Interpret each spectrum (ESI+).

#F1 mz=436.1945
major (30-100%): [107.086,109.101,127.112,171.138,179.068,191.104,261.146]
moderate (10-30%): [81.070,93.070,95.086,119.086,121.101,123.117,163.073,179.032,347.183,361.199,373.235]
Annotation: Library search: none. Ranked ion formulas (unconfirmed): C20H31NNaO8+, score 0.20. Low-mass fragments fit 171.138 C10H19O2+, 127.112 C8H15O+, 123.117 C9H15+, 119.086 C9H11+, 109.101 C8H13+, 107.086 C8H11+, 95.086 C7H11+, 93.070 C7H9+, 81.070 C6H9+. RT 10.4 min.

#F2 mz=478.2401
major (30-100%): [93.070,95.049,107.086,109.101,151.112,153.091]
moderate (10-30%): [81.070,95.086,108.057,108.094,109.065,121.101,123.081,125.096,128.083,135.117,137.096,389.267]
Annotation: Ion formula probably C20H36N3O10+. The call may need more than this one scan. RT 10.5 min.
Peak formulas, by exact mass: 153.091 C9H13O2+; 151.112 C10H15O+; 137.096 C9H13O+; 135.117 C10H15+; 125.096 C8H13O+; 109.101 C8H13+; 109.065 C7H9O+; 108.057 C7H8O+•; 107.086 C8H11+; 95.086 C7H11+; 95.049 C6H7O+; 93.070 C7H9+; 81.070 C6H9+

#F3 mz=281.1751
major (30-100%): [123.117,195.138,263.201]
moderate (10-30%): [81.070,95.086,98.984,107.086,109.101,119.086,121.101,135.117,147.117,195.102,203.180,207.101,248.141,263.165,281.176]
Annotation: Likely formula C16H24O4 ([M+H]+, ion C16H25O4+). RT 10.5 min.
Peak formulas, by exact mass: 281.176 C16H25O4+ (precursor); 263.165 C16H23O3+ (H2O lost); 248.141 C15H20O3+•; 207.101 C12H15O3+ (C4H10O lost); 203.180 C15H23+ (CH2O4 lost); 195.138 C12H19O2+ (C4H6O2 lost); 195.102 C11H15O3+ (C5H10O lost); 147.117 C11H15+ (C5H10O4 lost); 135.117 C10H15+ (C6H10O4 lost); 123.117 C9H15+ (C7H10O4 lost); 119.086 C9H11+ (C7H14O4 lost); 109.101 C8H13+ (C8H12O4 lost); 107.086 C8H11+ (C8H14O4 lost); 95.086 C7H11+ (C9H14O4 lost); 81.070 C6H9+

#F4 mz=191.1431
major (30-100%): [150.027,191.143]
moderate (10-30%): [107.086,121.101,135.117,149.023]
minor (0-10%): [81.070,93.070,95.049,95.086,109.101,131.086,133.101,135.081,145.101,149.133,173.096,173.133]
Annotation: Ion formula C13H19O+; adduct and structure open. RT 10.6 min.
Peak formulas, by exact mass: 191.143 C13H19O+ (precursor); 173.133 C13H17+ (H2O lost); 149.133 C11H17+ (C2H2O lost); 145.101 C11H13+ (C2H6O lost); 135.117 C10H15+ (C3H4O lost); 135.081 C9H11O+ (C4H8 lost); 131.086 C10H11+ (C3H8O lost); 109.101 C8H13+ (C5H6O lost); 107.086 C8H11+ (C5H8O lost); 95.086 C7H11+ (C6H8O lost); 95.049 C6H7O+ (C7H12 lost); 93.070 C7H9+ (C6H10O lost); 81.070 C6H9+ (C7H10O lost)

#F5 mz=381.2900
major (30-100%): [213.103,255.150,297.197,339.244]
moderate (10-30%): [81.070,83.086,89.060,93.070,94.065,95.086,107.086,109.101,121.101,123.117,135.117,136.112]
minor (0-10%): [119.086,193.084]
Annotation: [M+H]+ of C25H36N2O; best candidate, uncertain: 1,3-bis[2,6-di(propan-2-yl)phenyl]urea, CC(C)c1cccc(C(C)C)c1NC(=O)Nc1c(C(C)C)cccc1C(C)C. Class: Benzene and substituted derivatives. RT 10.7 min.
Ranked candidates for C25H36N2O [M+H]+: 1,3-bis[2,6-di(propan-2-yl)phenyl]urea, CC(C)c1cccc(C(C)C)c1NC(=O)Nc1c(C(C)C)cccc1C(C)C 56%; something else 44%
Peak formulas, by exact mass: 339.244 C22H31N2O+ (C3H6 lost); 297.197 C19H25N2O+ (C6H12 lost); 255.150 C16H19N2O+ (C9H18 lost); 213.103 C13H13N2O+ (C12H24 lost); 136.112 C9H14N+; 135.117 C10H15+; 123.117 C9H15+; 119.086 C9H11+; 109.101 C8H13+; 107.086 C8H11+; 95.086 C7H11+; 94.065 C6H8N+; 93.070 C7H9+; 83.086 C6H11+; 81.070 C6H9+

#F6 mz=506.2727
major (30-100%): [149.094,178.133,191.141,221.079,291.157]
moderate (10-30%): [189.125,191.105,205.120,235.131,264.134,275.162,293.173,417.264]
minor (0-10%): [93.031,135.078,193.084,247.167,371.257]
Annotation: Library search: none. Ranked ion formulas (unconfirmed): C25H41NNaO8+, score 0.25. RT 10.7 min.

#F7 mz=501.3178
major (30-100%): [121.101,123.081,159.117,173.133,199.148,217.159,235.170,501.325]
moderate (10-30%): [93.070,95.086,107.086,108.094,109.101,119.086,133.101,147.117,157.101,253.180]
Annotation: Ion formula probably C28H46NaO6+. Another ion of the same compound would help confirm this. RT 10.7 min.
Peak formulas, by exact mass: 501.325 C28H46NaO6+ (precursor); 253.180 C15H25O3+; 235.170 C15H23O2+; 217.159 C15H21O+; 199.148 C15H19+; 173.133 C13H17+; 159.117 C12H15+; 157.101 C12H13+; 147.117 C11H15+; 119.086 C9H11+; 109.101 C8H13+; 107.086 C8H11+; 95.086 C7H11+; 93.070 C7H9+

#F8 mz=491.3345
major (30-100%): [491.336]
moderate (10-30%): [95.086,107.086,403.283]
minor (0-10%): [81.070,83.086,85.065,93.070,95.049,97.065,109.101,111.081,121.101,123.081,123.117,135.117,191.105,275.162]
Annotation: Likely formula C27H48O6 ([M+Na]+, ion C27H48NaO6+). Another ion of the same compound would help confirm this. RT 11.0 min.
Peak formulas, by exact mass: 491.336 C27H48NaO6+ (precursor); 403.283 C23H40NaO4+ (C4H8O2 lost); 275.162 C15H24NaO3+; 191.105 C10H16NaO2+; 135.117 C10H15+; 123.117 C9H15+; 111.081 C7H11O+; 109.101 C8H13+; 107.086 C8H11+; 97.065 C6H9O+; 95.086 C7H11+; 95.049 C6H7O+; 93.070 C7H9+; 85.065 C5H9O+; 83.086 C6H11+; 81.070 C6H9+

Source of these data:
Source given for the study: environmental samples
Mass spectrometer: Q Exactive
Study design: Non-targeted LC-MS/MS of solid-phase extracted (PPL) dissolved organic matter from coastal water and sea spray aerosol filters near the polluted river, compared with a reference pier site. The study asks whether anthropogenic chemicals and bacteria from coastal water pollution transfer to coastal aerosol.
Sample: material: aerosol filter extract
Title: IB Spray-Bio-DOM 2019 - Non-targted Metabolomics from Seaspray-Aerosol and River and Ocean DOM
